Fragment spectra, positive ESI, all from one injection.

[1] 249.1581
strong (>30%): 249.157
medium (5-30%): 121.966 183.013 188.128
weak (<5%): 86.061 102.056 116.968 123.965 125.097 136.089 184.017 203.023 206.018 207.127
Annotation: Tentative composition C12H22N2NaO2+. This ion alone may not settle the call. RT 0.9 min.

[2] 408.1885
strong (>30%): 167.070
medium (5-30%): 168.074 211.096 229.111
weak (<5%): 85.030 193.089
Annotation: [M+NH4]+ of C17H26O10; a weak lead is COc1cc(CC(O)CO)cc(OC)c1OC1OC(CO)C(O)C(O)C1O or something close to it. Estimated probability 0.53. RT 0.9 min.
Annotated peaks: 167.070 = C9H11O3+ | 211.096 = C11H15O4+ | 229.111 = C14H15NO2+•
Possible structures for C17H26O10 [M+NH4]+ (probability): COc1cc(CC(O)CO)cc(OC)c1OC1OC(CO)C(O)C(O)C1O 0.53 | Todatriol glucoside, COc1cc(CC(O)COC2OC(CO)C(O)C(O)C2O)cc(O)c1OC 0.10 | COc1cc(CC(O)COC2OC(CO)C(O)C(O)C2O)cc(OC)c1O 0.06 | other 0.31

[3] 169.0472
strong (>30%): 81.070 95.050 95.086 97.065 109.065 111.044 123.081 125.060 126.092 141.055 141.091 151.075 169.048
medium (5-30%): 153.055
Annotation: Tentative composition C6H10NaO4+. The call may need more than this one scan. RT 0.9 min.

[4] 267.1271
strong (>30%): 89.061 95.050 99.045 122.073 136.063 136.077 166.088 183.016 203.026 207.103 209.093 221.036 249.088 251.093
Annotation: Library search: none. No formula scored well. RT 0.9 min.

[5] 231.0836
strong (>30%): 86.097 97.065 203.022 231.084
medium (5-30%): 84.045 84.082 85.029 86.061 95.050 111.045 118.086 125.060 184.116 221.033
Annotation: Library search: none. No formula scored well. RT 0.9 min.

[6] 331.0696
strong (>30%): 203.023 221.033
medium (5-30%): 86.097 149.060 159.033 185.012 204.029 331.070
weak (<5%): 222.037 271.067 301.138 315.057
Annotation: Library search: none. No formula scored well. Neutral losses: C6H10O4 to 185.012. By mass alone: 86.097 C5H12N+. RT 0.9 min.

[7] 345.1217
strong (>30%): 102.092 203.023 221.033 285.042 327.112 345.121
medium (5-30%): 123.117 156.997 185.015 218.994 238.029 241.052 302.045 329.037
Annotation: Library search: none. No formula scored well. Neutral losses: H2O to 327.112. By mass alone: 123.117 C9H15+, 102.092 C5H12NO+. RT 1.0 min.

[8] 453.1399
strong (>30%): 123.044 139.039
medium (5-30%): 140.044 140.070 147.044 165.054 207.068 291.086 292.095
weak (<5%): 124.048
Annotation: [M+H]+ of C21H24O11; a weak lead is Catechin 7-O-glucopyranoside, OCC1OC(Oc2cc(O)c3c(c2)OC(c2ccc(O)c(O)c2)C(O)C3)C(O)C(O)C1O or something close to it. Class: Flavonoids. Estimated probability 0.50. RT 1.0 min.
Annotated peaks: 123.044 = C7H7O2+ | 139.039 = C7H7O3+ | 147.044 = C9H7O2+ | 165.054 = C9H9O3+ | 291.086 = C15H15O6+
Possible structures for C21H24O11 [M+H]+ (probability): Catechin 7-O-glucopyranoside, OCC1OC(Oc2cc(O)c3c(c2)OC(c2ccc(O)c(O)c2)C(O)C3)C(O)C(O)C1O 0.50 | Catechin-5-O-glucoside, OCC1OC(Oc2cc(O)cc3c2CC(O)C(c2ccc(O)c(O)c2)O3)C(O)C(O)C1O 0.17 | Catechin 4'-O-glucopyranoside, OCC1OC(Oc2ccc(C3Oc4cc(O)cc(O)c4CC3O)cc2O)C(O)C(O)C1O 0.07 | Catechin 3'-glucoside, OCC1OC(Oc2cc(C3Oc4cc(O)cc(O)c4CC3O)ccc2O)C(O)C(O)C1O 0.05 | other 0.21

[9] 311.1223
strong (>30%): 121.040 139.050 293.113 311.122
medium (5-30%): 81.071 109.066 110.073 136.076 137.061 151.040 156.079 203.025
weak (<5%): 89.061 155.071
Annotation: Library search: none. Candidate ion formulas, none certain: C14H19N2O6+ (59% of fragment height). If right, neutral C14H18N2O6, [M+H]+. Assuming C14H19N2O6+: fragment formulas: 293.113 C14H17N2O5+, 155.071 C8H11O3+, 151.040 C8H7O3+, 139.050 C6H7N2O2+, 136.076 C8H10NO+, 121.040 C6H5N2O+, 89.061 C4H9O2+, 81.071 C6H9+. Neutral losses: H2O to 293.113. RT 1.0 min.

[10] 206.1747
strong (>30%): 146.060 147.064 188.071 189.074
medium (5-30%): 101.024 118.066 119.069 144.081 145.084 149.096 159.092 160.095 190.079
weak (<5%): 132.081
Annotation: Tentative composition C10H24NO3+. Some main peaks are unassigned, so the spectrum may be mixed. RT 1.0 min.

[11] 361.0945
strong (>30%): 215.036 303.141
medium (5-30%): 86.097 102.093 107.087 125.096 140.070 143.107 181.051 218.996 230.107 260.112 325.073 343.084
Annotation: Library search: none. No formula scored well. Neutral losses: H2O to 343.084, C6H10O4 to 215.036. By mass alone: 86.097 C5H12N+. RT 1.0 min.

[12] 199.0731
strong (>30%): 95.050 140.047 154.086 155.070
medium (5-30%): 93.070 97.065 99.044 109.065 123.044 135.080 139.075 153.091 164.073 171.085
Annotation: Tentative composition C11H12NaO2+. This ion alone may not settle the call. Some main peaks are unassigned, so the spectrum may be mixed. RT 1.0 min.

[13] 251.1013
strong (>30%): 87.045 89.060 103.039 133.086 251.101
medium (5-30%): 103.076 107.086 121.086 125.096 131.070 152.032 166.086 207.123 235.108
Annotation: Tentative composition C10H16N2NaO4+. Estimated probability 0.56. RT 1.0 min.
Annotated peaks: 87.045 = C4H7O2+ | 89.060 = C4H9O2+ | 103.039 = C4H7O3+ | 103.076 = C5H11O2+ | 107.086 = C8H11+ | 121.086 = C5H13O3+ | 125.096 = C8H13O+ | 131.070 = C6H11O3+ | 152.032 = C5H7NNaO3+ | 166.086 = C9H12NO2+ | 251.101 = C10H16N2NaO4+ precursor
Possible structures for C10H16N2O4 [M+Na]+ (probability): 3-(3,6-dioxo-5-propan-2-ylpiperazin-2-yl)propanoic acid, CC(C)C1NC(=O)C(CCC(=O)O)NC1=O 0.15 | other 0.85

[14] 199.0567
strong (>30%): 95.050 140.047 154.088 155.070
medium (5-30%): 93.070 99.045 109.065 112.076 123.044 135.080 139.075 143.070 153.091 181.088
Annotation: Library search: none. No formula scored well. By mass alone: 99.045 C5H7O2+. RT 1.0 min.

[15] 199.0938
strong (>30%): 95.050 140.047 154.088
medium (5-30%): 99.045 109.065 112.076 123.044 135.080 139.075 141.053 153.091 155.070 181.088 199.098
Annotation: Ion formula C8H16NaO4+; adduct and structure open. This ion alone may not settle the call. Some main peaks are unassigned, so the spectrum may be mixed. RT 1.1 min.

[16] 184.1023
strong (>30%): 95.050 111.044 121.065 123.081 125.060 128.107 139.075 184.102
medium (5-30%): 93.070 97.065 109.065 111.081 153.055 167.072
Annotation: Ion formula C6H11N6O+; adduct and structure open. The selected precursor is its M+1 isotope peak. RT 1.1 min.

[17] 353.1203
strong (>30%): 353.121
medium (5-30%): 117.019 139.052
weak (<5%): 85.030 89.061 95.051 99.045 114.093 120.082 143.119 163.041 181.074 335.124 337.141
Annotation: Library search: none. No formula scored well. By mass alone: 143.119 C7H15N2O+, 117.019 C4H5O4+. RT 1.1 min.

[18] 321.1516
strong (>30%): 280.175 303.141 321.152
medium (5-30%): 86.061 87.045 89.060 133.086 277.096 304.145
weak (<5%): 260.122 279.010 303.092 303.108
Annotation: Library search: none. No formula scored well. Neutral losses: H2O to 303.141. By mass alone: 89.060 C4H9O2+, 87.045 C4H7O2+, 86.061 C4H8NO+. RT 1.1 min.

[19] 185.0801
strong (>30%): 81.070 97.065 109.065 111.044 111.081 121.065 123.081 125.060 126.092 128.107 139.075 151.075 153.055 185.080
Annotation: Likely formula C9H12O4 ([M+H]+, ion C9H13O4+). Estimated probability 0.73. RT 1.1 min.
Annotated peaks: 81.070 = C6H9+ | 97.065 = C6H9O+ | 109.065 = C7H9O+ | 111.044 = C6H7O2+ | 111.081 = C7H11O+ | 121.065 = C8H9O+ | 123.081 = C8H11O+ | 125.060 = C7H9O2+ | 139.075 = C8H11O2+ | 153.055 = C8H9O3+ | 185.080 = C9H13O4+ precursor

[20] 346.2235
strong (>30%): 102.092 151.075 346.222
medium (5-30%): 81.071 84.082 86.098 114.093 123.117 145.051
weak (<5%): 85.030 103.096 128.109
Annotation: Likely formula C17H31NO6 ([M+H]+, ion C17H32NO6+). A better scan would help confirm this. Estimated probability 0.88. RT 1.1 min.
Annotated peaks: 85.030 = C4H5O2+ | 102.092 = C5H12NO+ | 123.117 = C9H15+ | 151.075 = C9H11O2+ | 346.222 = C17H32NO6+ precursor
Possible structures for C17H31NO6 [M+H]+ (probability): CC1(C)CC(OC(=O)CCC(=O)OCCO)CC(C)(C)N1CCO (in silico) 0.13 | CC1(C)CC(OCCOC(=O)CCC(=O)O)CC(C)(C)N1CCO (in silico) 0.04 | other 0.83

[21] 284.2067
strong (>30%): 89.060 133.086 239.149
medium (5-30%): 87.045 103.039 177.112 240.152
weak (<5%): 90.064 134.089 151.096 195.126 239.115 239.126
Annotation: Tentatively 3,6,9,12,15-Pentaoxaheptadecan-1-ol, CCOCCOCCOCCOCCOCCO (C12H26O6, [M+NH4]+). Class: Organooxygen compounds. Estimated probability 0.53. RT 1.2 min.
Annotated peaks: 87.045 = C4H7O2+ | 89.060 = C4H9O2+ | 103.039 = C4H7O3+ | 151.096 = C6H15O4+ | 239.149 = C10H23O6+
Possible structures for C12H26O6 [M+NH4]+ (probability): 3,6,9,12,15-Pentaoxaheptadecan-1-ol, CCOCCOCCOCCOCCOCCO 0.53 | other 0.47

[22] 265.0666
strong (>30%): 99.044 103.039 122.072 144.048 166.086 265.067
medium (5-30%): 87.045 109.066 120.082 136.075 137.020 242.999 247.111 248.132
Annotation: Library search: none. No formula scored well. By mass alone: 103.039 C4H7O3+, 99.044 C5H7O2+. RT 1.2 min.

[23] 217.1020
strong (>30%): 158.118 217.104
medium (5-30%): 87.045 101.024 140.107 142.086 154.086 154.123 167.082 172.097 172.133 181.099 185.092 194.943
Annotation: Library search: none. No formula scored well. By mass alone: 87.045 C4H7O2+. RT 1.2 min.

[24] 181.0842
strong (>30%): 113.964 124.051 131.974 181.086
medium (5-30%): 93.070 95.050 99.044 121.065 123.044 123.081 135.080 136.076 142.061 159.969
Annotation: Likely formula C10H12O3 ([M+H]+, ion C10H13O3+). RT 1.2 min.

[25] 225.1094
strong (>30%): 114.092 225.113
medium (5-30%): 93.070 95.050 99.044 109.065 111.081 121.065 123.081 149.096 165.091 167.070 181.088 207.103
Annotation: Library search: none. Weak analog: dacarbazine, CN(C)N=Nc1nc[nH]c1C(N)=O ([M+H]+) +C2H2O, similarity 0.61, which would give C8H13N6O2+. No formula scored well. By mass alone: 111.081 C7H11O+, 99.044 C5H7O2+. RT 1.2 min.

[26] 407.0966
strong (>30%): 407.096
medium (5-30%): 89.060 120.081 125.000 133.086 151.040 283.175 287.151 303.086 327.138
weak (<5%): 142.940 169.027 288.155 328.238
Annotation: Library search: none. No formula scored well. By mass alone: 120.081 C8H10N+, 89.060 C4H9O2+. Commonly read as 120.081 (phenylalanine immonium), 89.060 (polyethylene glycol unit), though other structures fit. RT 1.2 min.

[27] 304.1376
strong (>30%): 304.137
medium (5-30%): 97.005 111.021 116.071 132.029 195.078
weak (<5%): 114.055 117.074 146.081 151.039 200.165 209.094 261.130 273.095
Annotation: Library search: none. No formula scored well. By mass alone: 146.081 C6H12NO3+, 116.071 C5H10NO2+, 114.055 C5H8NO2+. RT 1.2 min.

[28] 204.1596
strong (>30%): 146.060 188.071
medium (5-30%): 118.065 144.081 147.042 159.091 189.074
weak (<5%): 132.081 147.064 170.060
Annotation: Tentative composition C10H22NO3+. The call may need more than this one scan. Some main peaks are unassigned, so the spectrum may be mixed. RT 1.2 min.

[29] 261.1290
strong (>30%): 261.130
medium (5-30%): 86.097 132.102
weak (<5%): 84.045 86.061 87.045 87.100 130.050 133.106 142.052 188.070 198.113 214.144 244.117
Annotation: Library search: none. No formula scored well. By mass alone: 87.045 C4H7O2+, 86.097 C5H12N+, 84.045 C4H6NO+. Commonly read as 86.097 (leucine or isoleucine immonium), 84.045 (glutamate or glutamine fragment), though other structures fit. RT 1.2 min.

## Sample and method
Source: Homo sapiens
Mass spectrometer: Q Exactive
Study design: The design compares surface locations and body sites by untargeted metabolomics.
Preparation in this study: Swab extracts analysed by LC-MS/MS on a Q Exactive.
Run details: material: skin swab; area: right
Dataset: MS Human habitat Group 3
Tags: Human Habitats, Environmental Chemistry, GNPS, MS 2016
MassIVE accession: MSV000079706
